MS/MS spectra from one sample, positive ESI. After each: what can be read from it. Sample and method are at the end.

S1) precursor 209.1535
107.0857: 287 <C8H11+>,
121.1013: 269 <C9H13+>,
135.1171: 251 <C10H15+>,
149.1328: 493 <C11H17+>,
153.0701: 291,
163.1483: 360 <C12H19+>,
167.1182: 428,
181.1014: 327,
191.1432: 441 <C13H19O+>,
209.1539: 999 <precursor>
Which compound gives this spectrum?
Likely formula C13H20O2 ([M+H]+, ion C13H21O2+). Eluted at 17.1 min.

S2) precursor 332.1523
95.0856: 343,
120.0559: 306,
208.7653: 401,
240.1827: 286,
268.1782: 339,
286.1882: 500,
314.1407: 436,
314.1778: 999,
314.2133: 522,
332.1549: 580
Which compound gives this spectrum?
Ion formula probably C15H26NO5S+. A better scan would help confirm this. Eluted at 17.0 min.

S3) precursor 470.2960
59.0494: 625 <C3H7O+>,
103.0755: 182 <C5H11O2+>,
117.0912: 70 <C6H13O2+>,
131.0705: 999 <C6H11O3+>
Annotation?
Likely formula C21H40O10 ([M+NH4]+, ion C21H44NO10+). Eluted at 16.7 min.

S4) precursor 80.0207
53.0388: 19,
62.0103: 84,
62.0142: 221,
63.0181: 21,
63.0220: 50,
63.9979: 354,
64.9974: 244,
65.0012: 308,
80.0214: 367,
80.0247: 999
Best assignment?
Neutral losses: H2O to 62.0103. Eluted at 17.2 min.

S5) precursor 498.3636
57.0338: 123 <C3H5O+>,
59.0494: 999 <C3H7O+>,
97.0650: 103 <C6H9O+>,
115.0756: 543 <C6H11O2+>,
117.0912: 309 <C6H13O2+>,
175.1332: 51 <C9H19O3+>
Best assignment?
Likely formula C24H48O9 ([M+NH4]+, ion C24H52NO9+). Eluted at 17.1 min.

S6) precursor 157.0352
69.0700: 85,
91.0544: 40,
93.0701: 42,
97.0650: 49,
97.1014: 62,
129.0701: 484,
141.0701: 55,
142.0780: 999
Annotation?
Ion formula probably C4H13O2S2+. This ion alone may not settle the call. Eluted at 17.3 min.

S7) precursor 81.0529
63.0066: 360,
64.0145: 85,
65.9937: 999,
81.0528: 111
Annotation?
Ion formula probably C5H6N+. The selected precursor is its M+1 isotope peak. Eluted at 17.0 min.

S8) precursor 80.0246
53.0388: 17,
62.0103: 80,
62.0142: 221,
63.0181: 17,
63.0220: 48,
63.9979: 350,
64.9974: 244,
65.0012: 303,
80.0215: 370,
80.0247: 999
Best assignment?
Ion formula C2H7OS+; adduct and structure open. The selected precursor is its M+1 isotope peak. Eluted at 17.1 min.

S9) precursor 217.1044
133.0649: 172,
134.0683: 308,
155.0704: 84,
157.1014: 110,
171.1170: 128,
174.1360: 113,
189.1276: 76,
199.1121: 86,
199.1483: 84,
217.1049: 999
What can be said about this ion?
By mass alone: 171.1170 C13H15+, 157.1014 C12H13+. Eluted at 17.0 min.

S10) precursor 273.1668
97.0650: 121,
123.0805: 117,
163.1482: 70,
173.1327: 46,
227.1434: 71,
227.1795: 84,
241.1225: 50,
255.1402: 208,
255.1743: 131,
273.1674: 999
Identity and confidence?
By mass alone: 173.1327 C13H17+, 163.1482 C12H19+. Eluted at 17.0 min.

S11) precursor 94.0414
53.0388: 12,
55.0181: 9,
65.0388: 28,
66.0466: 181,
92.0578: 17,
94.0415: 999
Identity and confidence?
Neutral losses: CO to 66.0466. By mass alone: 65.0388 C5H5+, 53.0388 C4H5+. Eluted at 16.8 min.

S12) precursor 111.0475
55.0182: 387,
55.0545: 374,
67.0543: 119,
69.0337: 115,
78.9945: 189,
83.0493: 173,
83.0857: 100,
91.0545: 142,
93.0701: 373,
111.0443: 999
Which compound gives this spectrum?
Not annotated. Eluted at 16.9 min.

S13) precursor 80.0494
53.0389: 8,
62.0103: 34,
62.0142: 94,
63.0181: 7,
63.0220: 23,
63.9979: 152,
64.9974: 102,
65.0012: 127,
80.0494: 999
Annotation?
Ion formula probably C5H6N+. Eluted at 17.3 min.

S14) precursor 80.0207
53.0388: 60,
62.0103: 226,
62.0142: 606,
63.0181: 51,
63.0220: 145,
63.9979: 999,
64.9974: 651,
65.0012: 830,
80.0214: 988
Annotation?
Neutral losses: H2O to 62.0103. Eluted at 17.0 min.

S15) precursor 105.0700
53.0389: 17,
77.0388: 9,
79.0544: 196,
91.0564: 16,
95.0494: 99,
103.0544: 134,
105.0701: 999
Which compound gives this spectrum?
Ion formula C8H9+; adduct and structure open. Eluted at 17.2 min.

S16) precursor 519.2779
389.2514: 41 <C18H38NaO7+>,
447.2570: 942 <C20H40NaO9+>,
461.2726: 81 <C21H42NaO9+>,
519.2783: 999 <precursor>
Which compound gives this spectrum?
Ion formula probably C23H44NaO11+. Eluted at 17.0 min.

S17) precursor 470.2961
57.0338: 49 <C3H5O+>,
59.0494: 999 <C3H7O+>,
87.0443: 494 <C4H7O2+>,
89.0599: 44 <C4H9O2+>,
103.0392: 97 <C4H7O3+>,
103.0755: 250 <C5H11O2+>,
117.0912: 145 <C6H13O2+>,
131.0705: 988 <C6H11O3+>,
145.0860: 42 <C7H13O3+>
Which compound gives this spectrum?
Likely formula C21H40O10 ([M+NH4]+, ion C21H44NO10+). Eluted at 16.9 min.

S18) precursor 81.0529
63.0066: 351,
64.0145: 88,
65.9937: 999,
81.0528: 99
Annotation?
Ion formula probably C5H6N+. The selected precursor is its M+1 isotope peak. Eluted at 17.2 min.

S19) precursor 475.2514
331.2093: 158 <C15H32NaO6+>,
403.2305: 999 <C18H36NaO8+>,
475.2523: 602 <precursor>
Annotation?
Likely formula C21H40O10 ([M+Na]+, ion C21H40NaO10+). Eluted at 16.8 min.

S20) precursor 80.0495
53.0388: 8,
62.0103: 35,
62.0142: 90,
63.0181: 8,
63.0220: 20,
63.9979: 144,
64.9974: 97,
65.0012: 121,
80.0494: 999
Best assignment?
Ion formula probably C5H6N+. Eluted at 16.9 min.

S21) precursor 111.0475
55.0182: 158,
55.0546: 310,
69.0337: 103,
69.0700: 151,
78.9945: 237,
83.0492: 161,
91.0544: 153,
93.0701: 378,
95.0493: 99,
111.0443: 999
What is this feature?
No confident match or formula. Eluted at 17.2 min.

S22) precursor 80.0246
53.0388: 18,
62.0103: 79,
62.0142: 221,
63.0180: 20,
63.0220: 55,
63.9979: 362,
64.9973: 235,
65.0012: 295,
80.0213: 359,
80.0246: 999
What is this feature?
Ion formula C2H7OS+; adduct and structure open. The selected precursor is its M+1 isotope peak. Eluted at 16.9 min.

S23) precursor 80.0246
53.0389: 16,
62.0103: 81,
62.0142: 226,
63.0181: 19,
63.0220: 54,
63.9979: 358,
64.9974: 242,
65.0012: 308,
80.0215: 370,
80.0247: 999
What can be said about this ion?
Ion formula C2H7OS+; adduct and structure open. The selected precursor is its M+1 isotope peak. Eluted at 17.3 min.

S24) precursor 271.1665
109.1014: 21 <C8H13+>,
183.1174: 23 <C14H15+>,
211.1124: 26,
211.1483: 33 <C16H19+>,
225.1292: 40,
225.1641: 37,
243.1747: 27,
253.1243: 70,
253.1590: 43,
271.1671: 999 <precursor>
Annotation?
Likely formula C16H24O2 ([M+Na]+, ion C16H24NaO2+). This ion alone may not settle the call. Eluted at 17.1 min.

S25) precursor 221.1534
94.0653: 897,
119.0858: 204 <C9H11+>,
133.1014: 205 <C10H13+>,
137.0712: 698,
147.1170: 202 <C11H15+>,
161.1327: 538 <C12H17+>,
175.1484: 535 <C13H19+>,
193.1590: 233 <C13H21O+>,
203.1434: 366 <C14H19O+>,
221.1536: 999 <precursor>
Which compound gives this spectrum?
Ion formula C14H21O2+; adduct and structure open. Eluted at 17.3 min.

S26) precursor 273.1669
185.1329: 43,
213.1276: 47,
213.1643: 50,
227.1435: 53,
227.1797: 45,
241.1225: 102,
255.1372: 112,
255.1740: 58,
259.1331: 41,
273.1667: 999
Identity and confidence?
No annotation. Eluted at 17.3 min.

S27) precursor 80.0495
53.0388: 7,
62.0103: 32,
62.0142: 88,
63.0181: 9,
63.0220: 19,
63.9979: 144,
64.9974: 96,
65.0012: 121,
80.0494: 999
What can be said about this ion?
Ion formula probably C5H6N+. Eluted at 16.7 min.

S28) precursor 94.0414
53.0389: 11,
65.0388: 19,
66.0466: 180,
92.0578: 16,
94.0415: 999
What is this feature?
Neutral losses: CO to 66.0466. By mass alone: 65.0388 C5H5+, 53.0389 C4H5+. Eluted at 17.0 min.

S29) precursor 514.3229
59.0494: 854 <C3H7O+>,
87.0442: 176 <C4H7O2+>,
89.0599: 52 <C4H9O2+>,
103.0755: 198 <C5H11O2+>,
117.0548: 386 <C5H9O3+>,
117.0912: 88 <C6H13O2+>,
131.0705: 999 <C6H11O3+>
Which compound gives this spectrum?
Likely formula C23H44O11 ([M+NH4]+, ion C23H48NO11+). Eluted at 17.0 min.

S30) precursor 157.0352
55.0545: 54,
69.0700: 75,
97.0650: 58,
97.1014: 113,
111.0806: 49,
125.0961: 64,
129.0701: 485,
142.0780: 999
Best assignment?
Ion formula probably C4H13O2S2+. This ion alone may not settle the call. Eluted at 17.1 min.

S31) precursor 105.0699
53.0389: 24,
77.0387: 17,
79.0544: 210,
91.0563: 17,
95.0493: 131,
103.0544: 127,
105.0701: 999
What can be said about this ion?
Ion formula C8H9+; adduct and structure open. May be an in-source fragment. Eluted at 17.0 min.

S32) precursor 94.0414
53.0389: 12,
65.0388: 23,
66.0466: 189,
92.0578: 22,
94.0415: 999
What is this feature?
Neutral losses: CO to 66.0466. By mass alone: 65.0388 C5H5+, 53.0389 C4H5+. Eluted at 17.2 min.

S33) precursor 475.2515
331.2094: 154 <C15H32NaO6+>,
403.2307: 999 <C18H36NaO8+>,
475.2523: 656 <precursor>
Best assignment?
Likely formula C21H40O10 ([M+Na]+, ion C21H40NaO10+). Eluted at 16.9 min.

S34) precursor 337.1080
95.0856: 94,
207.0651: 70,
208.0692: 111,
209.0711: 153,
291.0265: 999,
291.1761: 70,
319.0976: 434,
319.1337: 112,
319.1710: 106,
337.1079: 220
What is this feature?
Ion formula probably C15H22NaO5S+. This ion alone may not settle the call. Eluted at 16.9 min.

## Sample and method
MS platform: Q Exactive HF
Preparation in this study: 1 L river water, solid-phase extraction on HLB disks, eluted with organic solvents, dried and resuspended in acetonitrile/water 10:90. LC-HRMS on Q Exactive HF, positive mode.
Method: LC-HRMS Q Exactive HF, positive mode
Extract: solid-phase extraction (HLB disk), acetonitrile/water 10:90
Material: river surface water
Setting: river, Luxembourg monitoring
Dataset: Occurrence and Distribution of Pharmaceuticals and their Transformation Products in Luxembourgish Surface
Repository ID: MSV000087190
